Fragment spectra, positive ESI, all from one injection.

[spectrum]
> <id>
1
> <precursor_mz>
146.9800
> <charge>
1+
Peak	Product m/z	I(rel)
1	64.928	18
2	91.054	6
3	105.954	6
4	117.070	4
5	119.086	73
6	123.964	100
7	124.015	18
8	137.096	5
Likely inorganic or metal-containing ion. A better scan would help confirm this. Observed at 6.2 min.

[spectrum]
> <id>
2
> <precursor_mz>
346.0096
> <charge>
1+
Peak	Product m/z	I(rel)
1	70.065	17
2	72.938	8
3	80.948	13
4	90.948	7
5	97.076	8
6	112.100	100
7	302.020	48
Precursor loses CO2 to 302.020. Small ions: 97.076 C5H9N2+, 70.065 C4H8N+. Often a marker: 70.065 (proline immonium); isomers are possible. Formula: undetermined. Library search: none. Observed at 6.2 min.

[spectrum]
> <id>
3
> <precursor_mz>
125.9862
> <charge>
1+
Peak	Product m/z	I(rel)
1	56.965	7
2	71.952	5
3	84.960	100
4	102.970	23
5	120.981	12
Reads as calcium adduct ion (CaC3H4NO2+). Observed at 6.2 min.

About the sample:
Organism or sample type: Homo sapiens
Mass spectrometer: Q Exactive
Extract: methanol-water (4:1)
Method: C18 positive mode Q Exactive
Sampling clock time: 11:15
Clinical group: sleep deprivation
Material: blood plasma
Time: Visit2
Project: ONR Primary - Human-Plasma
